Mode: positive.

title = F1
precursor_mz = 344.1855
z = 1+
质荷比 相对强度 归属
84.0813 1
148.1121 72 C10H14N+
149.1198 1
217.1237 1
243.1013 3
245.1174 1
263.1280 1
281.1364 1
291.1223 2
291.1583 1
309.1331 3
309.1691 1
326.1783 2
327.1431 2
344.1855 100 C20H26NO4+ precursor
Assignment: Ion formula probably C20H26NO4+. RT 250 s.

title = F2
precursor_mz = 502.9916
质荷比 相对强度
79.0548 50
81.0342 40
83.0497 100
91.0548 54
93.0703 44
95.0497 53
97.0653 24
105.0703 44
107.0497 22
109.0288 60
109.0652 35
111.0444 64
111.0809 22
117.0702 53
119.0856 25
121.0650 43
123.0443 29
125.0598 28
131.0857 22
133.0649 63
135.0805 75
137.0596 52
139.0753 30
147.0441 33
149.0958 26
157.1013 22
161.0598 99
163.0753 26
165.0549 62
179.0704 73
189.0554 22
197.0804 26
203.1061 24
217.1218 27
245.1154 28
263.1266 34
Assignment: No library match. Ranked ion formulas (unconfirmed): C15H12NaO18+ (92% of fragment height). By mass alone: 157.1013 C12H13+, 135.0805 C9H11O+, 131.0857 C10H11+, 125.0598 C7H9O2+, 123.0443 C7H7O2+, 121.0650 C8H9O+, 119.0856 C9H11+, 117.0702 C9H9+, 111.0809 C7H11O+, 111.0444 C6H7O2+, 109.0652 C7H9O+, 109.0288 C6H5O2+, 107.0497 C7H7O+, 105.0703 C8H9+, 97.0653 C6H9O+, 95.0497 C6H7O+, 93.0703 C7H9+, 91.0548 C7H7+, 83.0497 C5H7O+, 79.0548 C6H7+. Possible markers: 91.0548 (benzyl or tropylium). RT 243 s.

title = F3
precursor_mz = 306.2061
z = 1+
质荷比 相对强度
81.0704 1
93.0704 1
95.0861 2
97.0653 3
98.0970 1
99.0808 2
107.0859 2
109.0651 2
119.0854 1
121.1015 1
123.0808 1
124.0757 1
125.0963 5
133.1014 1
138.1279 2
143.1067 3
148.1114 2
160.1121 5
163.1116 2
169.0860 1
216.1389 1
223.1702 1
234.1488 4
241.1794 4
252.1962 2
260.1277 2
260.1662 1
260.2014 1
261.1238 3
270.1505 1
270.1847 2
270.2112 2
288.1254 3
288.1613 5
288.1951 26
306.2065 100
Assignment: Composition C18H28NO3+; not identified further. RT 265 s.

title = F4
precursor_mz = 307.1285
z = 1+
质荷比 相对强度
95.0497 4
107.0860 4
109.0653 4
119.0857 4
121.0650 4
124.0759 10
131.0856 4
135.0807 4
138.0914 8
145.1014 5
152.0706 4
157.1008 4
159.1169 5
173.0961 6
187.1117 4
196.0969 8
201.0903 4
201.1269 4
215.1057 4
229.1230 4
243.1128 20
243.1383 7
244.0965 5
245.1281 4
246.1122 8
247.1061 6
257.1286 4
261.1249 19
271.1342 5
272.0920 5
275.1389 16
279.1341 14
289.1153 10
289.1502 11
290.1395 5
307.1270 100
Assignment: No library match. No confident formula. Neutral losses: CO to 279.1341, H2O + NH3 to 272.0920, CH2O2 + H2O to 243.1128. By mass alone: 152.0706 C8H10NO2+, 145.1014 C11H13+, 138.0914 C8H12NO+, 135.0807 C9H11O+, 131.0856 C10H11+, 124.0759 C7H10NO+, 121.0650 C8H9O+, 119.0857 C9H11+, 109.0653 C7H9O+, 107.0860 C8H11+, 95.0497 C6H7O+. RT 262 s.

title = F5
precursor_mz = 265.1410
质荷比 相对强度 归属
93.0704 9 C7H9+
105.0703 14 C8H9+
107.0860 8 C8H11+
119.0859 14 C9H11+
121.1014 12
131.0858 8 C10H11+
133.1013 10
135.0806 10 C9H11O+
145.1012 9 C11H13+
147.1168 35 C11H15+
149.0961 10 C10H13O+
149.1325 19 C11H17+
159.1170 12 C12H15+
161.0958 9 C11H13O+
164.0705 24
175.1114 9 C12H15O+ loss of CH7NaO3
176.1069 9
177.0903 8
178.1226 10
187.1117 11 C13H15O+ loss of H7NaO3
189.0910 7
192.1384 15
201.1275 13
202.1225 10
203.1059 8
205.1206 9 C11H18NaO2+ loss of C2H4O2
206.0968 33
206.1176 8
207.0992 100 C10H16NaO3+ loss of C3H6O
220.1332 16
229.1200 15
247.1075 30
247.1432 29
248.0919 18
248.1284 67
265.1414 90 C13H22NaO4+ precursor
Assignment: Ion formula probably C13H22NaO4+. Another ion of the same compound would help confirm this. RT 255 s.

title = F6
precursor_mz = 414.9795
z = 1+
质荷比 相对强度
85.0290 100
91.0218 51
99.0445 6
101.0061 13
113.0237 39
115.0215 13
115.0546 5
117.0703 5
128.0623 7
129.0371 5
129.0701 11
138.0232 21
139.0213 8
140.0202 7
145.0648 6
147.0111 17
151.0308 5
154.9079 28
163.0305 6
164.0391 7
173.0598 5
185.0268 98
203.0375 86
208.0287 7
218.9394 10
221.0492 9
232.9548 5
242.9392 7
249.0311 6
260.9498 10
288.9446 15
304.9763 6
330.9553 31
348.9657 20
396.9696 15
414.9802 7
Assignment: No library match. No confident formula. Neutral losses: H2O to 396.9696. By mass alone: 129.0701 C10H9+, 117.0703 C9H9+, 113.0237 C5H5O3+, 99.0445 C5H7O2+, 85.0290 C4H5O2+. RT 268 s.

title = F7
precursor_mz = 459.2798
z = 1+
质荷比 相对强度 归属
79.0547 2
81.0704 2
83.0497 2
84.0815 2
85.0652 2
86.0969 2
87.0447 7 C4H7O2+
89.0603 100 C4H9O2+
93.0704 2
95.0497 2
97.0654 2
107.0712 1
107.0861 3
109.0653 3
111.0443 2
119.0859 2
121.0652 2
123.0808 4
124.0758 3
125.0603 2
133.0860 61
135.0806 2
145.1014 2
147.0807 1
149.0968 2
157.1006 2
159.0803 2
161.0961 2
163.0752 2
173.0966 1
175.0744 2
177.0916 1
177.1123 11 C8H17O4+
179.0707 1
441.1692 2
442.2019 2
Assignment: Likely decaethylene glycol, OCCOCCOCCOCCOCCOCCOCCOCCOCCOCCO (C20H42O11, [M+H]+). Class: Organooxygen compounds. RT 244 s.
Chance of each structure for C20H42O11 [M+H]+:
0.88 decaethylene glycol, OCCOCCOCCOCCOCCOCCOCCOCCOCCOCCO
0.12 other

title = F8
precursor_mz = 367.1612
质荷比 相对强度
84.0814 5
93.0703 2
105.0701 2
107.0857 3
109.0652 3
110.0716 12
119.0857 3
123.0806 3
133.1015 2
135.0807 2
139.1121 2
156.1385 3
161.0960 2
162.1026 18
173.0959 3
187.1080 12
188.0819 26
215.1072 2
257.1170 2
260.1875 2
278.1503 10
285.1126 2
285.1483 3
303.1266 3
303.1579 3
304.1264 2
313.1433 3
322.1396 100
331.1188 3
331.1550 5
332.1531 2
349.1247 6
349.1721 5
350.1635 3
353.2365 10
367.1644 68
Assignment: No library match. Ranked ion formulas (unconfirmed): C16H23N4O6+ (70% of fragment height). Neutral losses: CH3NO to 322.1396. By mass alone: 162.1026 C9H12N3+, 110.0716 C5H8N3+, 84.0814 C5H10N+. RT 257 s.

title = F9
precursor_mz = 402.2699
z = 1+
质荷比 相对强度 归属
79.0547 3
83.0497 3
87.0445 5 C4H7O2+
89.0603 84 C4H9O2+
91.0547 5 C7H7+
93.0705 5 C7H9+
95.0496 5 C6H7O+
103.0758 100 C5H11O2+
105.0705 7 C8H9+
109.0653 3
119.0858 5 C9H11+
121.0652 3
123.0811 3
124.0762 3
131.0859 5 C10H11+
133.0861 58
135.0808 3
137.0967 3
147.1017 38 C7H15O3+
149.0969 3
177.1124 12 C8H17O4+
303.1257 3
304.2632 13
321.1359 3
331.1580 3
339.1437 3
349.1285 5
349.1641 6
352.1670 10
367.1358 7
367.1791 4
370.1773 5
384.1939 31
385.1487 4
385.1915 3
385.2430 21 C17H37O9+ loss of NH3
Assignment: [M+NH4]+ of C17H36O9; a weak lead is COCCOCCOCCOCCOCCOCCOCCOCCO or something close to it. RT 252 s.
Chance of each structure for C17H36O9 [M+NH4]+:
0.36 COCCOCCOCCOCCOCCOCCOCCOCCO
0.64 other

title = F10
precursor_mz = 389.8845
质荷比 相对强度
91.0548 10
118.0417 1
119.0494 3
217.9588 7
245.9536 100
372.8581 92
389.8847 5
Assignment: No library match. No confident formula. Neutral losses: NH3 to 372.8581. By mass alone: 91.0548 C7H7+. RT 253 s.

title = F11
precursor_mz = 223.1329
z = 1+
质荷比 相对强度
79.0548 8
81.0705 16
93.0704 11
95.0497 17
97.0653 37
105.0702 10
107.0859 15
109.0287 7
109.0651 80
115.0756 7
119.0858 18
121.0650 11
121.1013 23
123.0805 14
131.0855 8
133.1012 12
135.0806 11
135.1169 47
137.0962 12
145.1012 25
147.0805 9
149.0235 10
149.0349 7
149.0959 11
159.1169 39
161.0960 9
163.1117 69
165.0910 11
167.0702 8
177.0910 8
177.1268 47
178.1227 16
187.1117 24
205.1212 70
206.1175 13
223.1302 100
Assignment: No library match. No confident formula. Neutral losses: 2 H2O to 187.1117, CH2O2 to 177.1268, C2H4O2 to 163.1117, CH2O2 + H2O to 159.1169. By mass alone: 163.1117 C11H15O+, 161.0960 C11H13O+, 159.1169 C12H15+, 149.0959 C10H13O+, 145.1012 C11H13+, 137.0962 C9H13O+, 135.1169 C10H15+, 135.0806 C9H11O+, 131.0855 C10H11+, 123.0805 C8H11O+, 121.0650 C8H9O+, 119.0858 C9H11+, 115.0756 C6H11O2+, 109.0651 C7H9O+, 109.0287 C6H5O2+, 107.0859 C8H11+, 105.0702 C8H9+, 97.0653 C6H9O+, 95.0497 C6H7O+, 93.0704 C7H9+, 81.0705 C6H9+, 79.0548 C6H7+. RT 259 s.

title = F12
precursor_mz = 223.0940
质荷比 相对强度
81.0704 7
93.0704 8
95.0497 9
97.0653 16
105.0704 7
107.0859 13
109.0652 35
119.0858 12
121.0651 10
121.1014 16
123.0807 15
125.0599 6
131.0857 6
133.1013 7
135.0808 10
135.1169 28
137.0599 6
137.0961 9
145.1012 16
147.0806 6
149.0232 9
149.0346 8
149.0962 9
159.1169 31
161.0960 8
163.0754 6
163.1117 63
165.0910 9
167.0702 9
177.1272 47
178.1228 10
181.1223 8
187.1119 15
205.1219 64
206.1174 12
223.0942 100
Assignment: Likely formula C10H16O4 ([M+Na]+, ion C10H16NaO4+). RT 260 s.

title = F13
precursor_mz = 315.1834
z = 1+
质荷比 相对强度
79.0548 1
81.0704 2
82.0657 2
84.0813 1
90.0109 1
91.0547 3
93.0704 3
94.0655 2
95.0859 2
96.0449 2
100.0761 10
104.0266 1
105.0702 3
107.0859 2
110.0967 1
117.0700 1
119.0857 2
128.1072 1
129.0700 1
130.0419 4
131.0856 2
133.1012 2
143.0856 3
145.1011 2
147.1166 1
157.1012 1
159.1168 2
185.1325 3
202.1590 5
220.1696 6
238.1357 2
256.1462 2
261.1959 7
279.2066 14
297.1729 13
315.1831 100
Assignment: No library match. Ranked ion formulas (unconfirmed): C16H28ClN2O2+ (100% of fragment height). Neutral losses: H2O to 297.1729, HCl to 279.2066. By mass alone: 159.1168 C12H15+, 157.1012 C12H13+, 147.1166 C11H15+, 145.1011 C11H13+, 143.0856 C11H11+, 131.0856 C10H11+, 129.0700 C10H9+, 128.1072 C7H14NO+, 119.0857 C9H11+, 117.0700 C9H9+, 110.0967 C7H12N+, 107.0859 C8H11+, 105.0702 C8H9+, 100.0761 C5H10NO+, 96.0449 C5H6NO+, 95.0859 C7H11+, 94.0655 C6H8N+, 93.0704 C7H9+, 91.0547 C7H7+, 84.0813 C5H10N+, 82.0657 C5H8N+, 81.0704 C6H9+, 79.0548 C6H7+. Possible markers: 91.0547 (benzyl or tropylium). RT 257 s.

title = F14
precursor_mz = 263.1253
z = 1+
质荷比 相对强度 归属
81.0705 4 C6H9+
93.0704 4 C7H9+
95.0497 4 C6H7O+
105.0703 6 C8H9+
107.0858 4 C8H11+
109.0651 4 C7H9O+
119.0859 6 C9H11+
121.0651 3 C8H9O+
131.0860 4 C10H11+
133.1013 5
138.0917 3
143.0853 5 C11H11+
145.1012 4 C11H13+
147.1168 5 C11H15+
155.0854 3 C12H11+
157.1012 6 C12H13+
159.1165 3 C12H15+
161.0958 5 C11H13O+
171.1170 5 C13H15+ loss of H5NaO4
173.0957 3 C12H13O+ loss of CH7NaO3
175.1114 6 C12H15O+ loss of CH5NaO3
176.1069 6
190.1225 4
199.1119 5
200.1068 4
202.1229 6
203.1041 5 C11H16NaO2+ loss of C2H4O2
217.1197 6 C12H18NaO2+ loss of CH2O2
218.1176 10
220.1333 6
221.1325 3
227.1058 3
245.1199 9
245.1281 10
246.1120 9
263.1265 100 C13H20NaO4+ precursor
Assignment: Ion formula probably C13H20NaO4+. RT 264 s.

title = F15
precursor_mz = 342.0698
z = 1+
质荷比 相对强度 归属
115.0543 1
128.0622 1
129.0699 2
144.0569 6
145.0648 3
147.0807 1
158.0726 100 C11H10O+•
159.0804 81 C11H11O+
160.0883 17 C11H12O+•
176.0828 2
186.0677 2
198.9753 21 C8H8BrO+
204.0781 38 C12H12O3+•
214.9702 11 C8H8BrO2+
217.1221 1
222.9750 2
227.0065 1
236.9910 11 C11H10BrO+
243.1024 1
243.1380 1
247.0961 2
255.0014 3
261.1124 2
261.1479 1
264.9858 6 C12H10BrO2+ loss of C3H11NO
279.1228 2
282.9962 72 C12H12BrO3+ loss of C3H9N
289.1069 2
289.1430 3
307.1179 4
307.1541 3
325.1283 4
325.1640 2
342.0700 17 C15H21BrNO3+ precursor
Assignment: Ion formula probably C15H21BrNO3+. RT 263 s.

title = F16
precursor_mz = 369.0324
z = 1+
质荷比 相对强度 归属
83.0499 9 C5H7O+
85.0290 96 C4H5O2+
87.0446 23 C4H7O2+
91.0217 48 C3H7OS+
95.0496 11 C6H7O+
99.0446 13 C5H7O2+
101.0060 9 C4H5OS+
105.0702 10 C8H9+
108.9610 22 C3H3Cl2+
109.0653 9 C7H9O+
113.0236 41 C5H5O3+
115.0214 13 C5H7OS+
115.0544 9 C9H7+
137.0151 12 C8H6Cl+
147.0110 15 C5H7O3S+
147.0805 9 C10H11O+
151.0304 11 C9H8Cl+
157.1015 9 C12H13+
163.0307 12 C10H8Cl+
172.9918 21 C8H7Cl2+
185.0267 100 C8H9O3S+
196.9919 8 C10H7Cl2+
203.0375 96 C8H11O4S+
215.0024 15 C10H9Cl2O+
221.0491 13
242.9974 20 C11H9Cl2O2+
249.0314 15 C13H10ClO3+
285.0076 42 C13H11Cl2O3+ loss of CH8O2S
287.1293 9
303.0185 25 C13H13Cl2O4+ loss of CH6OS
324.1442 16
333.1352 11
334.1351 14
351.0213 16
351.1404 16
352.1426 17
Assignment: Ion formula probably C14H19Cl2O5S+. RT 256 s.

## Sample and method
Source given for the study: environmental samples
Acquired on: Q Exactive
Storage ph: 7
Material: seawater extracted on PPL resin
Treatment: xenobiotic mix spike
Time: 20 h
Dose: 100 ng
Setting: coastal seawater pier
Data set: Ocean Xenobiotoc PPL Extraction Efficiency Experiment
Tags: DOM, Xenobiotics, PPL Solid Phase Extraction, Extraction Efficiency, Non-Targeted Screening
